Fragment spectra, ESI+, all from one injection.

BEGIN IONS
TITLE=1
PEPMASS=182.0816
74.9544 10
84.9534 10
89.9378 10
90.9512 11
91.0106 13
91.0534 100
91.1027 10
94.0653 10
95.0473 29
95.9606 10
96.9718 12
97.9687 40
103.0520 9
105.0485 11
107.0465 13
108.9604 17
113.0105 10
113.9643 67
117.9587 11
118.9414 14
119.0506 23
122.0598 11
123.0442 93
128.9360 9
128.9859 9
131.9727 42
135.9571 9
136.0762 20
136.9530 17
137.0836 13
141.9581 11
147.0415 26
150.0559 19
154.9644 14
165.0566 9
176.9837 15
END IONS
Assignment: The ion is C9H12NO3+. Much of the strong signal is not assigned to this ion. It comes off at 29 s.

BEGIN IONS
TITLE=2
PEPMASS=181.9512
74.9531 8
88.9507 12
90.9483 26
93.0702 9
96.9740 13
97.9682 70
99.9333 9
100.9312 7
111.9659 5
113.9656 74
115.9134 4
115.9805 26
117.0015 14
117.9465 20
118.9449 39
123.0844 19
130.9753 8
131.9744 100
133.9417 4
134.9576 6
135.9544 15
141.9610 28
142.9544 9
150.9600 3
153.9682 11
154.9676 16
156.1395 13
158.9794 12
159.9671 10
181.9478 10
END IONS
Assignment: Likely inorganic or metal-containing ion. A better scan would help confirm this. Estimated probability 0.78. It comes off at 13 s.

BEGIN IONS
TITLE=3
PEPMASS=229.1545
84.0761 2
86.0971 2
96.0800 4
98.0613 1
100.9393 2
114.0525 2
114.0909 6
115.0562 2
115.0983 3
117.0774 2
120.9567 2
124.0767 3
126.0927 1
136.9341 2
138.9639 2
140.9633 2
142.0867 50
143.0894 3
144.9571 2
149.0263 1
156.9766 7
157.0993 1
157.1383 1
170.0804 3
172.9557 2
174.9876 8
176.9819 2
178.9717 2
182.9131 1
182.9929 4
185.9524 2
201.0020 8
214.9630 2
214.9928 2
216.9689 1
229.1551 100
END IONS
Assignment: Tentative composition C11H21N2O3+. Estimated probability 0.53. It comes off at 21 s.
Annotated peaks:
- 229.1551 precursor
- 170.0804 C8H12NO3+ loss of C3H9N
- 142.0867 C7H12NO2+ loss of C4H9NO
- 124.0767 C7H10NO+
- 114.0909 C6H12NO+
- 96.0800 C6H10N+

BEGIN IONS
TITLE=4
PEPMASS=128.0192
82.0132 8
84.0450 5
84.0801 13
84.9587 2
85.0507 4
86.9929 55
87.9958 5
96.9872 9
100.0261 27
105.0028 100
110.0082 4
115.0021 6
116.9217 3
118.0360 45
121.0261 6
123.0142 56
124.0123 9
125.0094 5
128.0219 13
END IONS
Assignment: Probably not a sample metabolite as such: magnesium adduct ion, MgC3H6NO3+. Estimated probability 0.66. It comes off at 19 s.

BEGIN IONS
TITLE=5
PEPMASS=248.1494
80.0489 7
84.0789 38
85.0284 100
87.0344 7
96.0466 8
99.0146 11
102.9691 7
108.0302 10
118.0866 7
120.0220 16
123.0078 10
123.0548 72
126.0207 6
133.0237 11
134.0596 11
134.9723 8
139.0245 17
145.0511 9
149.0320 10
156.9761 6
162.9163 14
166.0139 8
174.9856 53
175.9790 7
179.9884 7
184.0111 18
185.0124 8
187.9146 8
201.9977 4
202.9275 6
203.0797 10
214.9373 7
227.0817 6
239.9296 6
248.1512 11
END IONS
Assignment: Tentative composition C11H22NO5+. A better scan would help confirm this. Much of the strong signal is not assigned to this ion. It comes off at 23 s.

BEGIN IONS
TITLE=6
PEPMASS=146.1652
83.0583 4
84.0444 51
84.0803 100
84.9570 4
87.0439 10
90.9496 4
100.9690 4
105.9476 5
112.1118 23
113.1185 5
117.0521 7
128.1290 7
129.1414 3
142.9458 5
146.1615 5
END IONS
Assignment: The ion is C7H20N3+. Much of the strong signal is not assigned to this ion. It comes off at 26 s.

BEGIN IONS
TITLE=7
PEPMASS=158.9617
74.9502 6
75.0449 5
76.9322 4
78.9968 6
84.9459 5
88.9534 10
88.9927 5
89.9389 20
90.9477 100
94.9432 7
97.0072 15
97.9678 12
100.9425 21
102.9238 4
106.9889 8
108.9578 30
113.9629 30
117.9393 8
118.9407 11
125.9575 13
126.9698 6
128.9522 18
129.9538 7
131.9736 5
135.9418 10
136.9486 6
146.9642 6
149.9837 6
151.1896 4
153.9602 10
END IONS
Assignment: Likely inorganic or metal-containing ion. Estimated probability 0.80. It comes off at 13 s.

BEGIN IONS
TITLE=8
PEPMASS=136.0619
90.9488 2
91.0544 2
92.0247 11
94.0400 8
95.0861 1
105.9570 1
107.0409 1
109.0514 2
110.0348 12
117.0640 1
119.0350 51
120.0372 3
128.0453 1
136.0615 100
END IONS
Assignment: The ion is C5H6N5+. A better scan would help confirm this. Estimated probability 0.98. It comes off at 32 s.
Annotated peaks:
- 136.0615 precursor
- 119.0350 C5H3N4+ loss of NH3
- 94.0400 C4H4N3+ loss of CH2N2
- 92.0247 C4H2N3+ loss of CH4N2

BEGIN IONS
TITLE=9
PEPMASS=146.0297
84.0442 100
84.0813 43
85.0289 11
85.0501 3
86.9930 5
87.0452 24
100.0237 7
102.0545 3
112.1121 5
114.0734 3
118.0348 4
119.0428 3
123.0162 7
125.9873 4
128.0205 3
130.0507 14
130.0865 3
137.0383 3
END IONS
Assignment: Low-mass fragments fit 87.0452 C4H7O2+. Formula: undetermined. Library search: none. It comes off at 17 s.

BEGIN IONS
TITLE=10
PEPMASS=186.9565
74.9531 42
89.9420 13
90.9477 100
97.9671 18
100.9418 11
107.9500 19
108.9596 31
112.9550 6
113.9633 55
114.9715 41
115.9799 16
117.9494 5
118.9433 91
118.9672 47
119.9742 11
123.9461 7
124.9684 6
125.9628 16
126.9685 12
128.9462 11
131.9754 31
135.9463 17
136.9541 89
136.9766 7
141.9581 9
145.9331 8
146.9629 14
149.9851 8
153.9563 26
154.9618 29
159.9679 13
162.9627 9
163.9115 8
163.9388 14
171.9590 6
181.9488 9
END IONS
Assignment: Likely inorganic or metal-containing ion. Estimated probability 0.80. It comes off at 13 s.

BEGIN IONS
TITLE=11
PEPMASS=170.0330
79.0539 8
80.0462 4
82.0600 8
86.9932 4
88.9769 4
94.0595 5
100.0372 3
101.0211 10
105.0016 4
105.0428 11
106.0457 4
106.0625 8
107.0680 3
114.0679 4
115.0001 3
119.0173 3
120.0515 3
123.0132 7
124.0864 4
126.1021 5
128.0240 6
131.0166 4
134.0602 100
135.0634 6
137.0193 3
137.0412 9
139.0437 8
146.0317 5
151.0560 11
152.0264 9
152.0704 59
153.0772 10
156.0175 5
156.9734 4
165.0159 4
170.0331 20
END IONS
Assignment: Tentative composition C4H9KN3O2+. This ion alone may not settle the call. Much of the strong signal is not assigned to this ion. It comes off at 18 s.

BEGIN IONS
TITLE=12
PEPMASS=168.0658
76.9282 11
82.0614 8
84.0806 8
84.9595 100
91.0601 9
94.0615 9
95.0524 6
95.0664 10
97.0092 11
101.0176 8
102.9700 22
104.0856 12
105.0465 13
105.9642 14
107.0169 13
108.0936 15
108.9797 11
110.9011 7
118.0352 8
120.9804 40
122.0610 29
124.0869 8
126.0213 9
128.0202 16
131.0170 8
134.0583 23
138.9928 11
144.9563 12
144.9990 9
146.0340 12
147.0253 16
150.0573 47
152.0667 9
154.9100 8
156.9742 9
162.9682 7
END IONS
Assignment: The ion is C8H10NO3+. Much of the strong signal is not assigned to this ion. It comes off at 29 s.

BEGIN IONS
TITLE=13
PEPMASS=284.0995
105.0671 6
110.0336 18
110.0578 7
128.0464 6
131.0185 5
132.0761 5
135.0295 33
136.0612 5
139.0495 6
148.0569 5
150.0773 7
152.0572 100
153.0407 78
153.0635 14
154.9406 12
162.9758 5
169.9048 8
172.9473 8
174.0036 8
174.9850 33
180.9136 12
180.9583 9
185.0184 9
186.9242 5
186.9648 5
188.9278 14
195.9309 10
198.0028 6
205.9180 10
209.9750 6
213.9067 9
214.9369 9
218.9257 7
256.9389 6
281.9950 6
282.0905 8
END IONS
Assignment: Ion C10H14N5O5+, likely [M+H]+ of C10H13N5O5; structure open. Class: Purine nucleosides. Estimated probability 0.90. It comes off at 24 s.
Annotated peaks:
- 185.0184 C6H5N2O5+ loss of C4H9N3
- 153.0407 C5H5N4O2+
- 152.0572 C5H6N5O+
- 139.0495 C6H7N2O2+
- 132.0761 C4H10N3O2+
- 110.0336 C4H4N3O+
Candidates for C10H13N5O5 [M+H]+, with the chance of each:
- Guanosine, Nc1nc2c(ncn2C2OC(CO)C(O)C2O)c(=O)[nH]1 (0.26)
- Crotonoside, Nc1nc(O)nc2c1ncn2C1OC(CO)C(O)C1O (0.03)
- none of these (0.71)

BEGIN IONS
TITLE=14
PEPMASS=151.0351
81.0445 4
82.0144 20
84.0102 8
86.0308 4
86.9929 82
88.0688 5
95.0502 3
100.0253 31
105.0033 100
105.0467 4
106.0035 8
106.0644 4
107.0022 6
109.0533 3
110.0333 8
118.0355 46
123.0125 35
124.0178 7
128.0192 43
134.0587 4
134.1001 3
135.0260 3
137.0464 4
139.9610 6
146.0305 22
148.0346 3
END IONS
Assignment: Probably not a sample metabolite as such: magnesium adduct ion, MgC5H7N2O2+. Estimated probability 0.59. It comes off at 17 s.

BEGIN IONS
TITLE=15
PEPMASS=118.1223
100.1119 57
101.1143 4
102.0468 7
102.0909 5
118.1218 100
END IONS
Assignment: Tentatively N,N-Diethylethanolamine, CCN(CC)CCO (C6H15NO, [M+H]+). Estimated probability 0.64. It comes off at 20 s.
Annotated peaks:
- 118.1218 precursor
- 102.0909 C5H12NO+ loss of CH4
- 100.1119 C6H14N+ loss of H2O
Candidates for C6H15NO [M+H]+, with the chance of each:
- N,N-Diethylethanolamine, CCN(CC)CCO (0.64)
- none of these (0.36)

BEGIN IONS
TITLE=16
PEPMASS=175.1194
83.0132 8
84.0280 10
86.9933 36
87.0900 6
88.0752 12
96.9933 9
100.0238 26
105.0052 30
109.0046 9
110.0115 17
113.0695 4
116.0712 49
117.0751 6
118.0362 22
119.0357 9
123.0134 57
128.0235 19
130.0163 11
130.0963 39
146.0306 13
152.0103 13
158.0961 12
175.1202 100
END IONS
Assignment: Tentative composition C6H15N4O2+. Much of the strong signal is not assigned to this ion. It comes off at 16 s.

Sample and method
Source: Mus musculus
Mass spectrometer: maXis
Run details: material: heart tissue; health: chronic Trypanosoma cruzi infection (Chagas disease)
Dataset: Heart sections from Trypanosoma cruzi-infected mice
